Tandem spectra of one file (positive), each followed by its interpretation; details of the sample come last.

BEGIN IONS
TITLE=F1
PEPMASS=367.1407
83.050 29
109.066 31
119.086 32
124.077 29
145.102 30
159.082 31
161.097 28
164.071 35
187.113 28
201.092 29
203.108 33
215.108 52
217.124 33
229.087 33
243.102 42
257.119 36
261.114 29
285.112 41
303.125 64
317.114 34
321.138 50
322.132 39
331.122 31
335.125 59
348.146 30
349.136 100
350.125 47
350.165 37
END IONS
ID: Neutral losses: CH2O2 + H2O to 303.125. Small ions: 145.102 C11H13+, 124.077 C7H10NO+, 119.086 C9H11+, 109.066 C7H9O+, 83.050 C5H7O+. Observed at 275 s.

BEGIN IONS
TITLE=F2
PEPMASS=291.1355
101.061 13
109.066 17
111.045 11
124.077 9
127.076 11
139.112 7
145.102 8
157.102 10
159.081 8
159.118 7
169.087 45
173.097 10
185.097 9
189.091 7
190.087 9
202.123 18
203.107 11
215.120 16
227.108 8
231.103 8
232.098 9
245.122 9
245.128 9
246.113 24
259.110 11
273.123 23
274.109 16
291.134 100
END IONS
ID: Neutral losses: NH3 to 274.109, CH4O to 259.110. Small ions: 159.118 C12H15+, 157.102 C12H13+, 145.102 C11H13+, 127.076 C7H11O2+, 124.077 C7H10NO+, 111.045 C6H7O2+, 109.066 C7H9O+, 101.061 C5H9O2+. Observed at 282 s.

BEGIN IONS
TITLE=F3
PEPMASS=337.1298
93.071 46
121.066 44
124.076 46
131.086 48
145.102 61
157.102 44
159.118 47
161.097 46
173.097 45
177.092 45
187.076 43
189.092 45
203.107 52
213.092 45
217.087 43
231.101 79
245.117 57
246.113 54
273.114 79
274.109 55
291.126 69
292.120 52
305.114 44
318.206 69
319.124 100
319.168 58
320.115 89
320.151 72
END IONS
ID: Ion formula probably C17H21O7+. Confidence 0.81. Observed at 284 s.
Peak assignments: 93.071 C7H9+; 121.066 C8H9O+; 131.086 C10H11+; 145.102 C11H13+; 157.102 C12H13+; 159.118 C12H15+; 161.097 C11H13O+; 173.097 C12H13O+; 177.092 C11H13O2+; 187.076 C12H11O2+; 189.092 C12H13O2+; 203.107 C13H15O2+; 213.092 C14H13O2+; 217.087 C13H13O3+; 273.114 C16H17O4+ (CH2O2 + H2O lost)

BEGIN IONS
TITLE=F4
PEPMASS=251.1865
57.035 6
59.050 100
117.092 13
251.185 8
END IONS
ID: Likely formula C12H26O5 ([M+H]+, ion C12H27O5+). A better scan would help confirm this. Confidence 0.86. Observed at 294 s.
Peak assignments: 57.035 C3H5O+; 59.050 C3H7O+; 117.092 C6H13O2+; 251.185 precursor
Candidates for C12H26O5 [M+H]+, with the chance of each: Tetrapropylene glycol, CC(O)COC(C)COC(C)COC(C)CO: 0.41; CC(O)COC(C)COCC(C)OCC(C)O: 0.04; other: 0.55

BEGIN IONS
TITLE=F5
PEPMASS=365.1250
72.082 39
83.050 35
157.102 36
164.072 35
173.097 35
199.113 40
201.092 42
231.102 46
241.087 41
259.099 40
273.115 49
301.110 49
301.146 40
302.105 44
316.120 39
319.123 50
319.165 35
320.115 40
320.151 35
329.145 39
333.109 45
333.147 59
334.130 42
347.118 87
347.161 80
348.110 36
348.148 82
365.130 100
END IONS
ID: Probably not a sample metabolite as such: calcium adduct ion, CaC15H26O6Na+. Confidence 0.64. Observed at 264 s.

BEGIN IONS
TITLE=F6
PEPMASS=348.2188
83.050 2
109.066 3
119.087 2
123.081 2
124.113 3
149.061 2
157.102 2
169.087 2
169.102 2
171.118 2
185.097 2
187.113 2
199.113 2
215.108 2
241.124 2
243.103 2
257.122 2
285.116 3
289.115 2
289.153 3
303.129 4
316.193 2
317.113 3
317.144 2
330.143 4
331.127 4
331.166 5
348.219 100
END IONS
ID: Ion formula probably C20H30NO4+. Confidence 0.82. Observed at 269 s.
Peak assignments: 83.050 C5H7O+; 109.066 C7H9O+; 119.087 C9H11+; 124.113 C8H14N+; 149.061 C9H9O2+; 157.102 C12H13+; 169.087 C9H13O3+; 169.102 C13H13+; 171.118 C13H15+; 185.097 C13H13O+; 187.113 C13H15O+; 199.113 C14H15O+; 215.108 C14H15O2+; 316.193 C19H26NO3+ (CH4O lost); 348.219 precursor

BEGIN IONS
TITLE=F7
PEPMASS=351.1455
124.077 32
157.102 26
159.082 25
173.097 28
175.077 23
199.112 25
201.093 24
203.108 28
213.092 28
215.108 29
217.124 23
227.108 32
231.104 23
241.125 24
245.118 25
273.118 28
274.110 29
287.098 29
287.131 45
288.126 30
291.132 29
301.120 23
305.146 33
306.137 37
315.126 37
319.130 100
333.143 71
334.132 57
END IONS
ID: Neutral losses: 2 H2O to 315.126. Small ions: 157.102 C12H13+, 124.077 C7H10NO+. Observed at 279 s.

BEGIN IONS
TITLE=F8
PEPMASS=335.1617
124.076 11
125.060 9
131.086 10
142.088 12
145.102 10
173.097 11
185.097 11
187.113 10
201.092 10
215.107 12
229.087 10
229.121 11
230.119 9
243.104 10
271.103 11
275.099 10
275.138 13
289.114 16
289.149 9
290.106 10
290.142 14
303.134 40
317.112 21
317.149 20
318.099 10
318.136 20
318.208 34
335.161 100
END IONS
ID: Ion formula probably C17H23N2O5+. A better scan would help confirm this. Confidence 0.71. Observed at 266 s.
Peak assignments: 124.076 C7H10NO+; 125.060 C7H9O2+; 131.086 C10H11+; 142.088 C7H12NO2+; 145.102 C11H13+; 173.097 C12H13O+; 185.097 C13H13O+; 187.113 C13H15O+; 201.092 C13H13O2+; 215.107 C14H15O2+; 229.087 C14H13O3+; 230.119 C14H16NO2+; 243.104 C15H15O3+ (C2H8N2O2 lost); 318.136 C17H20NO5+ (NH3 lost); 335.161 precursor

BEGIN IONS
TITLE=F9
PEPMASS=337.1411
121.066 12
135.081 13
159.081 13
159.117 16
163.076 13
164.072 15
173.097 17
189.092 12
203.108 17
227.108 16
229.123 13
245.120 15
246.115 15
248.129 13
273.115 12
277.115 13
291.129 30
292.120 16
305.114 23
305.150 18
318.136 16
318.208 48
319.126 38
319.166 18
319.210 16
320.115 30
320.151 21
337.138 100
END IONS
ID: The ion is C16H21N2O6+. A better scan would help confirm this. Confidence 0.97. Observed at 267 s.
Peak assignments: 121.066 C8H9O+; 159.081 C11H11O+; 159.117 C12H15+; 163.076 C10H11O2+; 164.072 C9H10NO2+; 173.097 C12H13O+; 189.092 C12H13O2+; 203.108 C13H15O2+; 227.108 C15H15O2+; 229.123 C15H17O2+; 245.120 C15H17O3+ (CH4N2O3 lost); 246.115 C14H16NO3+ (C2H5NO3 lost); 248.129 C14H18NO3+ (C2H3NO3 lost); 292.120 C15H18NO5+ (CH3NO lost); 305.114 C15H17N2O5+ (CH4O lost); 320.115 C16H18NO6+ (NH3 lost); 337.138 precursor

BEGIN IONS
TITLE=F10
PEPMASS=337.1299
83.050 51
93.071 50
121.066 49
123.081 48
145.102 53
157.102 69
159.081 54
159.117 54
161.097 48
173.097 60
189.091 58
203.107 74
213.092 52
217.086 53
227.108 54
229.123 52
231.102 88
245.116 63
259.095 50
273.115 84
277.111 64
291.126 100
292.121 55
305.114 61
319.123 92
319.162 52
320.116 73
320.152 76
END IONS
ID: Likely formula C17H20O7 ([M+H]+, ion C17H21O7+). Confidence 0.78. Observed at 294 s.
Peak assignments: 83.050 C5H7O+; 93.071 C7H9+; 121.066 C8H9O+; 145.102 C11H13+; 157.102 C12H13+; 159.081 C11H11O+; 159.117 C12H15+; 161.097 C11H13O+; 173.097 C12H13O+; 203.107 C13H15O2+; 213.092 C14H13O2+; 217.086 C13H13O3+; 227.108 C15H15O2+; 229.123 C15H17O2+; 273.115 C16H17O4+ (CH2O2 + H2O lost)

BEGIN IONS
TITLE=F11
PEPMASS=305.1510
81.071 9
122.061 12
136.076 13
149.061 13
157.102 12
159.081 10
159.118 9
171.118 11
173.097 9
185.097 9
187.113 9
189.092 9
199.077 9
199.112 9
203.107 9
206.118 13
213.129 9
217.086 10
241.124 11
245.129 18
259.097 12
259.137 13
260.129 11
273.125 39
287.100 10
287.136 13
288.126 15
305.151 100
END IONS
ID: Ion formula probably C16H21N2O4+. Confidence 0.84. Observed at 294 s.
Peak assignments: 81.071 C6H9+; 122.061 C7H8NO+; 136.076 C8H10NO+; 149.061 C9H9O2+; 157.102 C12H13+; 159.081 C11H11O+; 159.118 C12H15+; 171.118 C13H15+; 173.097 C12H13O+; 185.097 C13H13O+; 187.113 C13H15O+; 189.092 C12H13O2+; 199.077 C13H11O2+; 199.112 C14H15O+; 206.118 C12H16NO2+ (C4H5NO2 lost); 213.129 C15H17O+ (CH4N2O3 lost); 217.086 C13H13O3+ (C3H8N2O lost); 260.129 C15H18NO3+ (CH3NO lost); 273.125 C15H17N2O3+ (CH4O lost); 288.126 C16H18NO4+ (NH3 lost); 305.151 precursor
Candidates for C16H20N2O4 [M+H]+, with the chance of each: Tomaymycin, CC=C1CC2C(OC)Nc3cc(O)c(OC)cc3C(=O)N2C1: 0.12; CC1CCC2C(OC(=O)C23CCN=N3)C2(C)C(=O)C=CC12O: 0.04; other: 0.84

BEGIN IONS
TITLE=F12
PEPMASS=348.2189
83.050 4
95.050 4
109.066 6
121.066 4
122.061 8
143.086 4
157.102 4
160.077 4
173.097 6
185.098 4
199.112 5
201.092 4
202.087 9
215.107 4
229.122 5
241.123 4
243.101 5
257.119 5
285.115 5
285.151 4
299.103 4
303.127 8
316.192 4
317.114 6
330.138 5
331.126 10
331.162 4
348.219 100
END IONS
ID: Ion formula probably C20H30NO4+. Confidence 0.84. Observed at 292 s.
Peak assignments: 83.050 C5H7O+; 95.050 C6H7O+; 109.066 C7H9O+; 121.066 C8H9O+; 143.086 C11H11+; 157.102 C12H13+; 160.077 C10H10NO+; 173.097 C12H13O+; 185.098 C13H13O+; 199.112 C14H15O+; 201.092 C13H13O2+; 202.087 C12H12NO2+; 285.151 C18H21O3+ (C2H9NO lost); 316.192 C19H26NO3+ (CH4O lost); 348.219 precursor

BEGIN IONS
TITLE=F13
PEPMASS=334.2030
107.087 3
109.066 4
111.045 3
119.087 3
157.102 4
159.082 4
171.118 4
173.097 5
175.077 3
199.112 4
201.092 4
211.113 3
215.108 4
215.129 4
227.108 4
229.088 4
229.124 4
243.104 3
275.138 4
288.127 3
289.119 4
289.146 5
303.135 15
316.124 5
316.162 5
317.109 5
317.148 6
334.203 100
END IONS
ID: Ion formula probably C19H28NO4+. Confidence 0.88. Observed at 272 s.
Peak assignments: 107.087 C8H11+; 109.066 C7H9O+; 111.045 C6H7O2+; 119.087 C9H11+; 157.102 C12H13+; 159.082 C11H11O+; 171.118 C13H15+; 173.097 C12H13O+; 175.077 C11H11O2+; 199.112 C14H15O+; 201.092 C13H13O2+; 215.108 C14H15O2+; 215.129 C11H19O4+; 229.124 C15H17O2+; 289.146 C17H21O4+ (C2H7N lost); 334.203 precursor

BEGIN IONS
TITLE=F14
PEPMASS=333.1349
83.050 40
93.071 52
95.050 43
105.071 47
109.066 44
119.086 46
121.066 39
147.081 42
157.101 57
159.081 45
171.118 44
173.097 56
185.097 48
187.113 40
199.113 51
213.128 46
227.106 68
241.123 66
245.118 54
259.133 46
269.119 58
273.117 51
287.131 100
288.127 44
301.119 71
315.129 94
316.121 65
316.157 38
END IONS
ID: Likely formula C18H20O6 ([M+H]+, ion C18H21O6+). Confidence 0.87. Observed at 294 s.
Peak assignments: 83.050 C5H7O+; 93.071 C7H9+; 95.050 C6H7O+; 105.071 C8H9+; 109.066 C7H9O+; 119.086 C9H11+; 121.066 C8H9O+; 147.081 C10H11O+; 157.101 C12H13+; 159.081 C11H11O+; 171.118 C13H15+; 173.097 C12H13O+; 185.097 C13H13O+; 187.113 C13H15O+; 199.113 C14H15O+; 241.123 C16H17O2+ (C2H4O4 lost); 245.118 C15H17O3+ (C3H4O3 lost); 259.133 C16H19O3+ (C2H2O3 lost); 269.119 C17H17O3+ (CH2O2 + H2O lost)

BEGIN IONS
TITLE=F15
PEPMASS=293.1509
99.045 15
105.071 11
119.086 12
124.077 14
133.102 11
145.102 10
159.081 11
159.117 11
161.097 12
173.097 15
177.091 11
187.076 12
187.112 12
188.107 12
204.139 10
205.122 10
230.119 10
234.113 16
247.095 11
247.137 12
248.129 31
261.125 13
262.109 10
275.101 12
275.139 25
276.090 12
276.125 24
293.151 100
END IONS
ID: Ion formula probably C15H21N2O4+. Confidence 0.81. Observed at 291 s.
Peak assignments: 99.045 C5H7O2+; 105.071 C8H9+; 119.086 C9H11+; 124.077 C7H10NO+; 145.102 C11H13+; 159.081 C11H11O+; 159.117 C12H15+; 161.097 C11H13O+; 173.097 C12H13O+; 177.091 C11H13O2+; 187.076 C12H11O2+; 187.112 C13H15O+; 204.139 C13H18NO+ (C2H3NO3 lost); 230.119 C14H16NO2+ (CH5NO2 lost); 234.113 C13H16NO3+ (C2H5NO lost); 248.129 C14H18NO3+ (CH3NO lost); 261.125 C14H17N2O3+ (CH4O lost); 262.109 C14H16NO4+ (CH5N lost); 276.125 C15H18NO4+ (NH3 lost); 293.151 precursor

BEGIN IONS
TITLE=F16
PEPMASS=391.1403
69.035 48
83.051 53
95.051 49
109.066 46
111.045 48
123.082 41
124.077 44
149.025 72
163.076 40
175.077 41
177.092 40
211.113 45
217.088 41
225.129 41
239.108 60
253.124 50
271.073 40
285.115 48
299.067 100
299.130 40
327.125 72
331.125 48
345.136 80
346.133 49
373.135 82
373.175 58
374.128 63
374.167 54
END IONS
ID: The ion is C20H23O8+. Confidence 0.99. Observed at 282 s.
Peak assignments: 69.035 C4H5O+; 83.051 C5H7O+; 95.051 C6H7O+; 109.066 C7H9O+; 111.045 C6H7O2+; 149.025 C8H5O3+; 163.076 C10H11O2+; 175.077 C11H11O2+; 177.092 C11H13O2+; 211.113 C15H15O+; 217.088 C13H13O3+; 225.129 C16H17O+; 239.108 C16H15O2+; 253.124 C17H17O2+; 285.115 C17H17O4+; 299.130 C18H19O4+ (C2H4O4 lost); 327.125 C19H19O5+ (CH2O2 + H2O lost); 345.136 C19H21O6+ (CH2O2 lost)

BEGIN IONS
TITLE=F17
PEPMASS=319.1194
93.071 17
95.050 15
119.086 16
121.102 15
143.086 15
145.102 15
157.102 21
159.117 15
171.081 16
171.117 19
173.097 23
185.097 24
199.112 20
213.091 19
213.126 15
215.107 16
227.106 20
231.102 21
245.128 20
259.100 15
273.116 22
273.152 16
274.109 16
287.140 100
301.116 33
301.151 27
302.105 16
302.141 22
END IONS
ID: Ion formula probably C17H19O6+. Observed at 286 s.

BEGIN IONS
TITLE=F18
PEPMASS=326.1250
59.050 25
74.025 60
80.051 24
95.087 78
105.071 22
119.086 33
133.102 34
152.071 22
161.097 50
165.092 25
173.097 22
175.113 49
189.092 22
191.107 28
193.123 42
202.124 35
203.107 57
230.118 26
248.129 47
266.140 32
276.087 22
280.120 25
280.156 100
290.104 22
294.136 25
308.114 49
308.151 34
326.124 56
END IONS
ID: Ion formula probably C15H20NO7+. Confidence 0.75. Observed at 273 s.
Peak assignments: 59.050 C3H7O+; 74.025 C2H4NO2+; 80.051 C5H6N+; 95.087 C7H11+; 105.071 C8H9+; 119.086 C9H11+; 152.071 C8H10NO2+; 161.097 C11H13O+; 165.092 C10H13O2+; 173.097 C12H13O+; 175.113 C12H15O+; 189.092 C12H13O2+; 191.107 C12H15O2+; 193.123 C12H17O2+; 202.124 C13H16NO+; 203.107 C13H15O2+; 230.118 C14H16NO2+ (CH4O5 lost); 248.129 C14H18NO3+ (CH2O4 lost); 280.120 C14H18NO5+ (CH2O2 lost); 290.104 C15H16NO5+ (2 H2O lost); 308.114 C15H18NO6+ (H2O lost); 326.124 precursor

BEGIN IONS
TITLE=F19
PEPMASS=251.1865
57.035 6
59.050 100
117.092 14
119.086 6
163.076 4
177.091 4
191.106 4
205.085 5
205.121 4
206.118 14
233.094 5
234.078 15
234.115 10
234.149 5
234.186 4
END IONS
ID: Tentatively Tetrapropylene glycol, CC(O)COC(C)COC(C)COC(C)CO (C12H26O5, [M+H]+). Class: Organooxygen compounds. Confidence 0.51. Observed at 283 s.
Peak assignments: 57.035 C3H5O+; 59.050 C3H7O+; 117.092 C6H13O2+; 119.086 C9H11+
Candidates for C12H26O5 [M+H]+, with the chance of each: Tetrapropylene glycol, CC(O)COC(C)COC(C)COC(C)CO: 0.51; CC(O)COC(C)COCC(C)OCC(C)O: 0.05; other: 0.44

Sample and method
Source given for the study: environmental samples
Preparation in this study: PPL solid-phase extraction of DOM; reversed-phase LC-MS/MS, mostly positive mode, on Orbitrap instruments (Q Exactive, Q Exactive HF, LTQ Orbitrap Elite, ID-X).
Method: laboratory 12
Extract: PPL solid-phase extraction
Material: algae extract 45% in marine DOM
Study: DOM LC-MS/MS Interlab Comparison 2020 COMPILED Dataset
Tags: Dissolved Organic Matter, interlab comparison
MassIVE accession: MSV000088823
